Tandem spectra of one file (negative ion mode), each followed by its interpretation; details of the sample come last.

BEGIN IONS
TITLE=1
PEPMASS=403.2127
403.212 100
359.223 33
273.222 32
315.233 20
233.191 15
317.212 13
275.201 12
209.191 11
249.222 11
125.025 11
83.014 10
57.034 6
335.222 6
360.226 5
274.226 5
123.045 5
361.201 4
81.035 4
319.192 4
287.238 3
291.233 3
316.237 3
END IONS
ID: Likely formula C23H32O6 ([M-H]-, ion C23H31O6-). (p = 0.98). CE 27.5.
Structure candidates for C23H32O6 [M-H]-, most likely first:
- 0.12 CCCCCCCCCCCCc1c(O)cc(Cc2cc(O)cc(=O)o2)oc1=O (in silico)
- 0.05 O=c1cc(O)cc(CCCCCCCCCCCCCc2cc(O)cc(=O)o2)o1 (in silico)
- 0.83 none of these
Peak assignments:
- m/z 403.212 C23H31O6- precursor
- m/z 319.192 C19H27O4-
- m/z 317.212 C20H29O3-
- m/z 287.238 C20H31O-
- m/z 273.222 C19H29O-
- m/z 233.191 C16H25O-
- m/z 209.191 C14H25O-
- m/z 125.025 C6H5O3-
- m/z 123.045 C7H7O2-
- m/z 83.014 C4H3O2-
- m/z 81.035 C5H5O-
- m/z 57.034 C3H5O-

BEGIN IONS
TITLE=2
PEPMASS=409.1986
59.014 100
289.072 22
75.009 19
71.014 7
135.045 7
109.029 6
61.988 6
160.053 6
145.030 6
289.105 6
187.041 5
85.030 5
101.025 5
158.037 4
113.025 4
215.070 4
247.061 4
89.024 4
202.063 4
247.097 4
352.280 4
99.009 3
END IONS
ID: Fragments with one fitting formula: 109.029 C6H5O2-, 75.009 C2H3O3-, 71.014 C3H3O2-, 59.014 C2H3O2-. Ranked ion formulas (unconfirmed): C20H29N2O7- (score 0.31, explains 73%). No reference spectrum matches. CE 27.5.

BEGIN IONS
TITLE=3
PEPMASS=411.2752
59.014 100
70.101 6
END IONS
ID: Fragments with one fitting formula: 59.014 C2H3O2-. Ranked ion formulas (unconfirmed): C23H39O6- (score 0.84, explains 58%). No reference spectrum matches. CE 27.5.

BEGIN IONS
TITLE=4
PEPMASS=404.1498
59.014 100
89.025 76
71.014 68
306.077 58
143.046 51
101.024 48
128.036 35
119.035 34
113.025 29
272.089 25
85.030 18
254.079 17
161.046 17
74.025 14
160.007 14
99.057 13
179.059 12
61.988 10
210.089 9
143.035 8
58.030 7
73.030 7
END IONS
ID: Fragments with one fitting formula: 128.036 C5H6NO3-, 119.035 C4H7O4-, 113.025 C5H5O3-, 101.024 C4H5O3-, 99.057 C4H7N2O-, 89.025 C3H5O3-, 85.030 C4H5O2-, 74.025 C2H4NO2-, 73.030 C3H5O2-, 71.014 C3H3O2-, 59.014 C2H3O2-, 58.030 C2H4NO-. No formula scored well. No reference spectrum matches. CE 27.5.

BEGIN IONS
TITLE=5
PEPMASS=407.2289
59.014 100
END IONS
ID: Best ion formula, uncertain: C19H35O9-. (p = 0.52). CE 27.5.
Peak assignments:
- m/z 59.014 C2H3O2-

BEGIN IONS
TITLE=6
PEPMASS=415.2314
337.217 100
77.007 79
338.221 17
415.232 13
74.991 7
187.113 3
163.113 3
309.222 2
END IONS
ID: Composition C25H35O3S-; not identified further. CE 27.5.

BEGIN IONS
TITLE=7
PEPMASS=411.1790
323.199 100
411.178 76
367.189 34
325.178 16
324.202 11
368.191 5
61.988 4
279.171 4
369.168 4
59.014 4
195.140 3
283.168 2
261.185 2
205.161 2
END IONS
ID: Neutral losses: CO2 to 367.189. No formula scored well. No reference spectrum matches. CE 27.5.

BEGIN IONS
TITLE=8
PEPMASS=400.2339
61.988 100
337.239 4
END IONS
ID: Best ion formula, uncertain: C20H34NO7-. (p = 0.89). CE 27.5.

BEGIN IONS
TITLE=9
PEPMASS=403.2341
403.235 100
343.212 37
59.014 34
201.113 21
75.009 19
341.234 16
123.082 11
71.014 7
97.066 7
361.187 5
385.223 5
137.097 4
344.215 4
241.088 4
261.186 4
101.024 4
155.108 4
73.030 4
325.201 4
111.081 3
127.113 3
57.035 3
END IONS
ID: Composition C20H35O8-; not identified further. (p = 1.00). CE 27.5.
Peak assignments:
- m/z 403.235 C20H35O8- precursor
- m/z 361.187 C17H29O8-
- m/z 341.234 C19H33O5-
- m/z 261.186 C17H25O2-
- m/z 201.113 C10H17O4-
- m/z 155.108 C9H15O2-
- m/z 137.097 C9H13O-
- m/z 127.113 C8H15O-
- m/z 123.082 C8H11O-
- m/z 111.081 C7H11O-
- m/z 101.024 C4H5O3-
- m/z 97.066 C6H9O-
- m/z 75.009 C2H3O3-
- m/z 73.030 C3H5O2-
- m/z 71.014 C3H3O2-
- m/z 59.014 C2H3O2-
- m/z 57.035 C3H5O-

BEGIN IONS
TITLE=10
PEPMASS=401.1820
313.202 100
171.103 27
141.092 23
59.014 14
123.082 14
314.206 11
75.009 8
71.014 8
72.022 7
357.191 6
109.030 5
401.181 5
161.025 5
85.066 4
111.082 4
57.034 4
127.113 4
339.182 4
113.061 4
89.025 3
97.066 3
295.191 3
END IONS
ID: Likely formula C19H30O9 ([M-H]-, ion C19H29O9-). (p = 0.81). CE 27.5.
Peak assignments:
- m/z 401.181 C19H29O9- precursor
- m/z 313.202 C17H29O5-
- m/z 171.103 C9H15O3-
- m/z 161.025 C9H5O3-
- m/z 141.092 C8H13O2-
- m/z 123.082 C8H11O-
- m/z 109.030 C6H5O2-
- m/z 85.066 C5H9O-
- m/z 75.009 C2H3O3-
- m/z 71.014 C3H3O2-
- m/z 59.014 C2H3O2-

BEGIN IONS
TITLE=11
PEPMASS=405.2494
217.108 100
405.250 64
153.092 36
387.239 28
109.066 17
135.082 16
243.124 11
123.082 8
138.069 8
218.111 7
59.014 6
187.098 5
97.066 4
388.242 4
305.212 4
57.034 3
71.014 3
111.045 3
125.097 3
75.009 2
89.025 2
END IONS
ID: Best ion formula, uncertain: C20H37O8-. (p = 0.81). CE 27.5.
Peak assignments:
- m/z 405.250 C20H37O8- precursor
- m/z 387.239 C20H35O7-
- m/z 243.124 C12H19O5-
- m/z 217.108 C10H17O5-
- m/z 187.098 C9H15O4-
- m/z 153.092 C9H13O2-
- m/z 135.082 C9H11O-
- m/z 123.082 C8H11O-
- m/z 109.066 C7H9O-
- m/z 59.014 C2H3O2-

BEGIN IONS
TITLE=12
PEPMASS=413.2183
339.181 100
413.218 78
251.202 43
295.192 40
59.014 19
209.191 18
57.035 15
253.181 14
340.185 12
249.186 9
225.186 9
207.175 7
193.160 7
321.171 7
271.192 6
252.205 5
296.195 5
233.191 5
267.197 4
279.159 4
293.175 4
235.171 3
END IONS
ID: Composition C21H33O8-; not identified further. (p = 0.98). CE 27.5.
Peak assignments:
- m/z 413.218 C21H33O8- precursor
- m/z 321.171 C18H25O5-
- m/z 295.192 C17H27O4-
- m/z 271.192 C15H27O4-
- m/z 267.197 C16H27O3-
- m/z 253.181 C15H25O3-
- m/z 251.202 C16H27O2-
- m/z 249.186 C16H25O2-
- m/z 233.191 C16H25O-
- m/z 225.186 C14H25O2-
- m/z 209.191 C14H25O-
- m/z 207.175 C14H23O-
- m/z 193.160 C13H21O-
- m/z 59.014 C2H3O2-
- m/z 57.035 C3H5O-

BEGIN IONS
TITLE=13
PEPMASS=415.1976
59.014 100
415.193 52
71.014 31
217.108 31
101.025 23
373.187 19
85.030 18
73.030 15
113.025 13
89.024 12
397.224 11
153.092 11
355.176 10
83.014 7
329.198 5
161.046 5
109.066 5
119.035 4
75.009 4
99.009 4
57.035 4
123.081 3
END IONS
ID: Fragments with one fitting formula: 113.025 C5H5O3-, 101.025 C4H5O3-, 89.024 C3H5O3-, 85.030 C4H5O2-, 83.014 C4H3O2-, 73.030 C3H5O2-, 71.014 C3H3O2-, 59.014 C2H3O2-. No formula scored well. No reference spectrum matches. CE 27.5.

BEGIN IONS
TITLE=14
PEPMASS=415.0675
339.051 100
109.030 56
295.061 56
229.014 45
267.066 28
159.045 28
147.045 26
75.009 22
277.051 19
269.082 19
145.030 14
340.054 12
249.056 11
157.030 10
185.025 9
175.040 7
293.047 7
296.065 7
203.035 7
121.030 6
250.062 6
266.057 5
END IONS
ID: Likely formula C20H16O10 ([M-H]-, ion C20H15O10-). (p = 0.99). CE 27.5.
Structure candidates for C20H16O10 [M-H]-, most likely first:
- 0.11 O=C(O)COC(=O)C1C(C(=O)O)=Cc2cc(O)c(O)cc2C1c1ccc(O)c(O)c1 (in silico)
- 0.10 O=C(O)COC(=O)C1=Cc2cc(O)c(O)cc2C(c2ccc(O)c(O)c2)C1C(=O)O (in silico)
- 0.79 none of these
Peak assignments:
- m/z 295.061 C17H11O5-
- m/z 293.047 C17H9O5-
- m/z 277.051 C17H9O4-
- m/z 269.082 C16H13O4-
- m/z 249.056 C16H9O3-
- m/z 203.035 C11H7O4-
- m/z 175.040 C10H7O3-
- m/z 159.045 C10H7O2-
- m/z 147.045 C9H7O2-
- m/z 145.030 C9H5O2-
- m/z 121.030 C7H5O2-
- m/z 109.030 C6H5O2-
- m/z 75.009 C2H3O3-

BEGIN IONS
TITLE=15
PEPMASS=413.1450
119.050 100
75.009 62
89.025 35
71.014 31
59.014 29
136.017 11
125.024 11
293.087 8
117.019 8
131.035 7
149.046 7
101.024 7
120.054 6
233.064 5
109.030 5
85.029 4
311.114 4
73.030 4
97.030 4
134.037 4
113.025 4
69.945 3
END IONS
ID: [M-H]- of C19H26O10; a weak lead is C=Cc1ccc(OC2OC(COC3OCC(O)(CO)C3O)C(O)C(O)C2O)cc1 or something close to it. (p = 0.57). CE 27.5.
Structure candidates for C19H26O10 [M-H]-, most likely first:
- 0.57 C=Cc1ccc(OC2OC(COC3OCC(O)(CO)C3O)C(O)C(O)C2O)cc1
- 0.43 none of these
Peak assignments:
- m/z 311.114 C15H19O7-
- m/z 149.046 C5H9O5-
- m/z 136.017 C7H4O3-•
- m/z 131.035 C5H7O4-
- m/z 125.024 C6H5O3-
- m/z 119.050 C8H7O-
- m/z 117.019 C4H5O4-
- m/z 109.030 C6H5O2-
- m/z 101.024 C4H5O3-
- m/z 89.025 C3H5O3-
- m/z 85.029 C4H5O2-
- m/z 75.009 C2H3O3-
- m/z 71.014 C3H3O2-
- m/z 59.014 C2H3O2-

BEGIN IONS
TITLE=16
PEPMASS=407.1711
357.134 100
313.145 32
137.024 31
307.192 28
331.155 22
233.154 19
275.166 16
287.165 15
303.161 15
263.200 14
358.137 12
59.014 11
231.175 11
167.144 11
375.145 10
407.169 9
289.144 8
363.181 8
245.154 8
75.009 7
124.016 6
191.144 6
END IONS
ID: Likely formula C21H28O8 ([M-H]-, ion C21H27O8-). CE 27.5.

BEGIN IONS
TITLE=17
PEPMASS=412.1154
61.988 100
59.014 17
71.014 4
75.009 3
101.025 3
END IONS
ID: Fragments with one fitting formula: 59.014 C2H3O2-. Ranked ion formulas (unconfirmed): C20H18N3O7- (score 0.89, explains 95%). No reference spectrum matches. CE 27.5.

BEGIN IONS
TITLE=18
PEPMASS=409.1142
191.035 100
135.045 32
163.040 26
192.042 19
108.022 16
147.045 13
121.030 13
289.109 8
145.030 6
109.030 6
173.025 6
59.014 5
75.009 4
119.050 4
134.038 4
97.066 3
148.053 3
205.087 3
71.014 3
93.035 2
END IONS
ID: Likely metal adduct ion. (p = 0.52). CE 27.5.

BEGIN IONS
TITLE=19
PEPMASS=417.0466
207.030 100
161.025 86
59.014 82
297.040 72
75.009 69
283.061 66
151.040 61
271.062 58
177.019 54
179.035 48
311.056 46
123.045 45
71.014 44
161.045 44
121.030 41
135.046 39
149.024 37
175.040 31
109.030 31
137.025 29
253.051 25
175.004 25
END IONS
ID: Best ion formula, uncertain: C19H13O11-. (p = 0.83). CE 27.5.
Peak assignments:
- m/z 311.056 C17H11O6-
- m/z 283.061 C16H11O5-
- m/z 271.062 C15H11O5-
- m/z 253.051 C15H9O4-
- m/z 207.030 C10H7O5-
- m/z 179.035 C9H7O4-
- m/z 177.019 C9H5O4-
- m/z 175.040 C10H7O3-
- m/z 161.025 C9H5O3-
- m/z 151.040 C8H7O3-
- m/z 149.024 C8H5O3-
- m/z 137.025 C7H5O3-
- m/z 135.046 C8H7O2-
- m/z 123.045 C7H7O2-
- m/z 121.030 C7H5O2-
- m/z 109.030 C6H5O2-
- m/z 75.009 C2H3O3-
- m/z 71.014 C3H3O2-
- m/z 59.014 C2H3O2-

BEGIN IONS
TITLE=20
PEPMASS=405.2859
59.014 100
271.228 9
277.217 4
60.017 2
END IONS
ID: Best ion formula, uncertain: C21H41O7-. (p = 0.82). CE 27.5.
Peak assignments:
- m/z 271.228 C16H31O3-
- m/z 59.014 C2H3O2-

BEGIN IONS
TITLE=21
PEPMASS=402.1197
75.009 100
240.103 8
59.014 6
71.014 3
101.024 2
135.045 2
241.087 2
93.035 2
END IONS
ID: Best ion formula, uncertain: C20H20NO8-. (p = 0.64). CE 27.5.
Peak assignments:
- m/z 240.103 C15H14NO2-
- m/z 75.009 C2H3O3-
- m/z 59.014 C2H3O2-

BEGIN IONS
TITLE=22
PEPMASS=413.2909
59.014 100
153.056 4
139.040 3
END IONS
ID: Best ion formula, uncertain: C23H41O6-. (p = 0.72). CE 27.5.
Peak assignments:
- m/z 59.014 C2H3O2-

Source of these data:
Species named by the depositors: Nephrolepis auriculata
Acquired on: Q Exactive
Title: Reference metabolome of Nephrolepis auriculata, several tissues, redundant spectra removed
